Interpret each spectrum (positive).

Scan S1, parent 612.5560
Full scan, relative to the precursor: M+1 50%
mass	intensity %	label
109.1068	2
123.1051	2
135.1220	3
136.1212	2
145.0976	2
149.1312	1
168.1878	2
229.7526	2
251.1876	2
265.2494	3
313.2780	18
313.3197	2
315.2771	2
339.2112	2
339.2832	15
340.2950	4
415.3524	2
577.5185	100	C37H69O4+ (loss of H2O + NH3)
578.5065	9
578.5358	11
579.5376	4
598.4027	2
Assignment: Ion C37H74NO5+, likely [M+NH4]+ of C37H70O5; structure open. Class: Glycerolipids. Estimated probability 0.97. It comes off at 331 s. Energy setting: 20.

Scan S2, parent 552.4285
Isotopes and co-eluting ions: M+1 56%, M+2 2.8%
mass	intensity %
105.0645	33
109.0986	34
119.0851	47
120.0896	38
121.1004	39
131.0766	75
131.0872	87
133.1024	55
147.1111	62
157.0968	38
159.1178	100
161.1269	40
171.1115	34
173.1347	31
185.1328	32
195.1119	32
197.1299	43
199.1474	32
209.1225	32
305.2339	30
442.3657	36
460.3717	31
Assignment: Small ions: 159.1178 C12H15+, 119.0851 C9H11+, 105.0645 C3H9N2O2+. It comes off at 328 s. Energy setting: 20.

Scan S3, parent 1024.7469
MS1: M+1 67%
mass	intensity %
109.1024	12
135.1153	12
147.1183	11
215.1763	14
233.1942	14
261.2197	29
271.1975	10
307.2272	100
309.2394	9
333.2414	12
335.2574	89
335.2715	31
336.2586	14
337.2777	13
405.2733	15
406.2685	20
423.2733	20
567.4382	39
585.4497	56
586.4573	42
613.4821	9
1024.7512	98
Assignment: Not annotated. It comes off at 331 s. Energy setting: 20.

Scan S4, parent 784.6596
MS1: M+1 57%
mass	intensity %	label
107.0819	14
109.0987	21
121.1000	19
123.1159	22	C9H15+
133.1009	13	C10H13+
135.1164	25
147.1169	14	C11H15+
149.1324	19	C11H17+
151.0758	100	C9H11O2+
159.1146	12
163.1468	17	C12H19+
175.1480	13	C13H19+
184.0670	13
184.0763	12	C12H10NO+
189.1657	10
191.1082	52
192.1115	12
205.1179	16
213.1664	10
273.2596	10	C20H33+
749.6207	18	C53H81O2+ (loss of H2O + NH3)
750.6407	11
Assignment: Ion C53H86NO3+, likely [M+NH4]+ of C53H82O3; structure open. Estimated probability 0.82. It comes off at 328 s. Energy setting: 20.

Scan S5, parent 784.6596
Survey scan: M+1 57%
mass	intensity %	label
109.0993	15
109.1051	11
119.0802	16
121.0988	15
123.1174	15	C9H15+
135.1162	15
147.1163	15	C11H15+
149.1321	9	C11H17+
151.0749	100	C9H11O2+
152.0767	12
161.1332	14	C12H17+
163.1451	11
184.0652	11
184.0743	16	C12H10NO+
189.1622	9	C14H21+
191.1045	29
205.1215	15	C13H17O2+
217.1237	25	C14H17O2+
245.1618	9
365.3221	9	C27H41+
407.3687	8	C30H47+
750.6313	11
Assignment: Ion C53H86NO3+, likely [M+NH4]+ of C53H82O3; structure open. A better scan would help confirm this. Estimated probability 0.79. It comes off at 327 s. Energy setting: 20.

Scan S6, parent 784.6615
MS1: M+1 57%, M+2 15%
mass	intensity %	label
107.0851	19	C8H11+
109.0997	21
121.0956	14
123.1165	13	C9H15+
135.1165	25
149.1315	32	C11H17+
151.0737	100
151.0806	38
175.1448	13
177.1611	16
184.0709	24
191.1066	79	C12H15O2+
192.1108	13
203.1064	11	C13H15O2+
203.1754	18
205.1214	37	C13H17O2+
219.1326	12
275.1875	21
557.4176	11
749.5990	10
749.6255	16	C53H81O2+ (loss of H2O + NH3)
750.6325	19
Assignment: Best ion formula, uncertain: C53H86NO3+. Estimated probability 0.85. It comes off at 332 s. Energy setting: 20.

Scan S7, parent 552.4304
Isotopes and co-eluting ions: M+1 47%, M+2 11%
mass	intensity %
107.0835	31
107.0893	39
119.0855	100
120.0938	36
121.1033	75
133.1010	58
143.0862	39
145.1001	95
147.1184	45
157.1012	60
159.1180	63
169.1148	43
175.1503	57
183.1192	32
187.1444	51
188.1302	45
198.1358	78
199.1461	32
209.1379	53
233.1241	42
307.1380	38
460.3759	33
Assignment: Small ions: 157.1012 C12H13+, 143.0862 C11H11+, 133.1010 C10H13+, 119.0855 C9H11+. It comes off at 329 s. Energy setting: 20.

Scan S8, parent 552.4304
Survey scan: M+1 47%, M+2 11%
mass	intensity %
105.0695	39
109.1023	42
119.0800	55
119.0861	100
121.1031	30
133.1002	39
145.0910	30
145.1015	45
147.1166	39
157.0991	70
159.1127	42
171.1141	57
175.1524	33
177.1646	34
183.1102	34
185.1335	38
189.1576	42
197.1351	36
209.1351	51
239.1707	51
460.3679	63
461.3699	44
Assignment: Neutral losses: C3H9NO2 to 461.3699. Small ions: 147.1166 C11H15+, 145.1015 C11H13+, 119.0861 C9H11+, 109.1023 C8H13+, 105.0695 C8H9+. It comes off at 330 s. Energy setting: 20.

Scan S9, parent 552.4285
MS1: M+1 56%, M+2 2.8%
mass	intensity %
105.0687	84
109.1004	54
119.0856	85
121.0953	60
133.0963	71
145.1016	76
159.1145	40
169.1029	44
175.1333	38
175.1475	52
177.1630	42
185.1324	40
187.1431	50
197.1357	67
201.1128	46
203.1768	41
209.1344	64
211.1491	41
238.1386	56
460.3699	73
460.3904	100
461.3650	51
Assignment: Neutral losses: C3H9NO2 to 461.3650. Small ions: 145.1016 C11H13+, 133.0963 C5H13N2O2+, 119.0856 C9H11+. It comes off at 328 s. Energy setting: 20.

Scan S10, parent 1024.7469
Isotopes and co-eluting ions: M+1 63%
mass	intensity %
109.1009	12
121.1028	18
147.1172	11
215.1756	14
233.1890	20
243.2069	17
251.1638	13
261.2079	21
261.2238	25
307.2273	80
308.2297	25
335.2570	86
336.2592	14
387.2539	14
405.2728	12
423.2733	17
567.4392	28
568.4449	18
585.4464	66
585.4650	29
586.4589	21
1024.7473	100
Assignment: Small ions: 147.1172 C11H15+, 109.1009 C8H13+. It comes off at 333 s. Energy setting: 20.

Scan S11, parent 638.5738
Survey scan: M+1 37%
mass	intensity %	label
109.1051	2
121.1026	5
123.1138	3
149.1324	2
163.1451	2
181.1587	3
262.2502	2
263.2608	2
265.2550	3
334.8749	3
337.2730	2
339.2876	100	C21H39O3+
339.3946	2
340.2975	20
367.3222	2
603.5198	26
603.5494	11
604.5118	7
604.5431	17
620.5793	4
620.6039	5
621.5920	2
Assignment: Best ion formula, uncertain: C39H76NO5+. Class: Glycerolipids. Estimated probability 0.82. It comes off at 332 s. Energy setting: 20.

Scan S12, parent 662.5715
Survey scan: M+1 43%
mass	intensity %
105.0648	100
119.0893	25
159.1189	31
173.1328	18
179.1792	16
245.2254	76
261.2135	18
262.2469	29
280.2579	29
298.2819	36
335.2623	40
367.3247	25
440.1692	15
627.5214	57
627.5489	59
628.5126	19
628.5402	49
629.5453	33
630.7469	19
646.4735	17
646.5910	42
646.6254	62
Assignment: Best ion formula, uncertain: C41H76NO5+. Some main peaks are unassigned, so the spectrum may be mixed. It comes off at 329 s. Energy setting: 20.

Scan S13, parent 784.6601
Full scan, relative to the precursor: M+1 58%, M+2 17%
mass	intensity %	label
109.1009	26	C8H13+
121.1005	18
123.1171	12	C9H15+
135.1184	16
137.1319	9	C10H17+
147.1137	16
149.1319	21	C11H17+
151.0739	100
161.1331	10	C12H17+
163.1465	23
165.0877	10
175.1471	10	C13H19+
184.0728	10
187.1462	14
189.1610	13
191.1072	58	C12H15O2+
205.1227	30	C13H17O2+
216.1869	12
217.1933	9	C16H25+
283.2278	9	C17H31O3+
749.6250	24	C53H81O2+ (loss of H2O + NH3)
750.6223	14	C52H80NO2+ (loss of CH6O)
Assignment: Ion C53H86NO3+, likely [M+NH4]+ of C53H82O3; structure open. Estimated probability 0.84. It comes off at 329 s. Energy setting: 20.

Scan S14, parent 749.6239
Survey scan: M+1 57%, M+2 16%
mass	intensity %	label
107.0864	10	C8H11+
109.0997	11
121.1024	8
149.1305	11
151.0648	25
151.0757	73	C9H11O2+
163.1459	9
175.1471	18	C13H19+
177.1620	18
191.1052	57	C12H15O2+
191.1765	7
201.1672	12
203.1796	7	C15H23+
205.1209	18	C13H17O2+
217.1900	9
220.1390	11
231.1394	13	C15H19O2+
279.2084	9	C21H27+
285.2517	9
313.2851	9
337.2773	11
749.6243	100	precursor
Assignment: Best ion formula, uncertain: C53H81O2+. Class: Prenol lipids. Estimated probability 0.55. It comes off at 332 s. Energy setting: 20.
Chance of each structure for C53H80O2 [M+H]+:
Plastoquinone, CC(C)=CCCC(C)=CCCC(C)=CCCC(C)=CCCC(C)=CCCC(C)=CCCC(C)=CCCC(C)=CCCC(C)=CCC1=CC(=O)C(C)=C(C)C1=O: 0.39
CC(C)=CCCC(C)=CCCC(C)=CCCC(C)=CCCC(C)=CCCC=C(C)CCC(C)=CCCC(C)=CCCC(C)=CCC1=CC(=O)C(C)=C(C)C1=O: 0.04
other: 0.57

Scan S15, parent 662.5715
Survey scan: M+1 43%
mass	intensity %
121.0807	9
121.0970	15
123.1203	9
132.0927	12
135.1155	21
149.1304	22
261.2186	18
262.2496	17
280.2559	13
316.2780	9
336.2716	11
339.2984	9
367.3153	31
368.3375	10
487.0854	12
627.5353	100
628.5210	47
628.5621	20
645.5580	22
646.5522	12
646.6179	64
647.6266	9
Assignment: Best ion formula, uncertain: C41H76NO5+. It comes off at 328 s. Energy setting: 20.

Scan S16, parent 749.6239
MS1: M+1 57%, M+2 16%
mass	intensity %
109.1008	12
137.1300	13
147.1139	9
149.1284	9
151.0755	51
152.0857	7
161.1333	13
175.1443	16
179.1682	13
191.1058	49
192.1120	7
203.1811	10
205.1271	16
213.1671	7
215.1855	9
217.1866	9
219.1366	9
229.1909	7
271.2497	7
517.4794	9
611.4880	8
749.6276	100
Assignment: Best ion formula, uncertain: C53H81O2+. A better scan would help confirm this. It comes off at 331 s. Energy setting: 20.

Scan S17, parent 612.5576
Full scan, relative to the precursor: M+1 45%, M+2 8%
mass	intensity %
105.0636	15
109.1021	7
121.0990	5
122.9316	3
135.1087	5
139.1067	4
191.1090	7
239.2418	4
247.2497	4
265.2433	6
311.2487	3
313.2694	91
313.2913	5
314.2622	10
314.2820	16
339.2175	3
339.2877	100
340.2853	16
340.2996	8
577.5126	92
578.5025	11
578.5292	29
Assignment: Composition C37H74NO5+; not identified further. A better scan would help confirm this. It comes off at 327 s. Energy setting: 20.

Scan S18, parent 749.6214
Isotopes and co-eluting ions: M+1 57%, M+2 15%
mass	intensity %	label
107.0842	8	C8H11+
121.1011	10
123.1141	16
149.1330	10	C11H17+
151.0621	31
151.0748	66	C9H11O2+
159.1185	15
161.1269	8
163.1492	9	C12H19+
165.0946	9
177.1668	9
185.1315	9	C14H17+
191.1063	39	C12H15O2+
193.1226	11	C12H17O2+
205.1234	18	C13H17O2+
217.1899	11
218.1237	23
219.1375	11	C14H19O2+
271.2365	7
545.5229	7
640.5103	10
749.6259	100	precursor
Assignment: Best ion formula, uncertain: C53H81O2+. Class: Prenol lipids. Estimated probability 0.55. It comes off at 329 s. Energy setting: 20.
Chance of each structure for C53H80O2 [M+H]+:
Plastoquinone, CC(C)=CCCC(C)=CCCC(C)=CCCC(C)=CCCC(C)=CCCC(C)=CCCC(C)=CCCC(C)=CCCC(C)=CCC1=CC(=O)C(C)=C(C)C1=O: 0.39
CC(C)=CCCC(C)=CCCC(C)=CCCC(C)=CCCC(C)=CCCC=C(C)CCC(C)=CCCC(C)=CCCC(C)=CCC1=CC(=O)C(C)=C(C)C1=O: 0.04
other: 0.57

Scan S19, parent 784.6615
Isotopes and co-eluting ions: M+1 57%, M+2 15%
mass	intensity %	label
109.0999	22	C8H13+
121.0996	17
121.1058	10
123.1177	15	C9H15+
147.1153	10
149.1328	28	C11H17+
151.0749	100	C9H11O2+
152.0800	10
161.1319	12	C12H17+
163.1450	12
175.1494	10	C13H19+
177.1623	12	C13H21+
184.0753	14	C12H10NO+
189.1623	15	C14H21+
191.1074	42	C12H15O2+
203.1804	17	C15H23+
205.1195	28
284.1789	11
749.6061	10
749.6379	12
750.6191	19	C52H80NO2+ (loss of CH6O)
751.6384	16
Assignment: Ion C53H86NO3+, likely [M+NH4]+ of C53H82O3; structure open. Estimated probability 0.83. It comes off at 331 s. Energy setting: 20.

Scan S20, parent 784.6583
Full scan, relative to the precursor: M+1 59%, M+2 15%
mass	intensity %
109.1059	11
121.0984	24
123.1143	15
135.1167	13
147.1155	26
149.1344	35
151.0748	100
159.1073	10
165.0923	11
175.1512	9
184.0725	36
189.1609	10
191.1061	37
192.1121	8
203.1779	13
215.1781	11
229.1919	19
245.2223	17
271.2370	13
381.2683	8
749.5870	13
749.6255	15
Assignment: Neutral losses: H2O + NH3 to 749.6255. It comes off at 334 s. Energy setting: 20.

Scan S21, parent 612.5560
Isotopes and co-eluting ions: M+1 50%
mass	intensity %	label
107.0825	6
109.0918	4
122.1000	5
125.1274	4
135.1217	8
159.1203	3
265.2489	6
285.2662	4
313.2543	34	C22H33O+
313.2731	28	C19H37O3+
314.2703	9	C18H36NO3+
339.2280	12
339.2832	27
340.2894	6
340.3031	8
342.3075	4
577.3629	6
577.5181	100	C37H69O4+ (loss of H2O + NH3)
578.5049	15
578.5223	33
579.5076	7
579.5461	5
Assignment: Ion C37H74NO5+, likely [M+NH4]+ of C37H70O5; structure open. Class: Glycerolipids. Estimated probability 0.97. It comes off at 330 s. Energy setting: 20.

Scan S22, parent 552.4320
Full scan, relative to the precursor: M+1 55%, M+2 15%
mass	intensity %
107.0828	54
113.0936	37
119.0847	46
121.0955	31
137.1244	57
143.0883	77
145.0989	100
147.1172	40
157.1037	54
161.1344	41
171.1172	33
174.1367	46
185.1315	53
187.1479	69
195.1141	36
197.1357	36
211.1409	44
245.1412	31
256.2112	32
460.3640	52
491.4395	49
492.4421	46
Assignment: Small ions: 171.1172 C13H15+, 147.1172 C11H15+. It comes off at 332 s. Energy setting: 20.

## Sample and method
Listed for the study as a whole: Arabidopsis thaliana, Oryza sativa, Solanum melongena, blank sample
Instrument: Waters XEVO-G2QTOF
Title: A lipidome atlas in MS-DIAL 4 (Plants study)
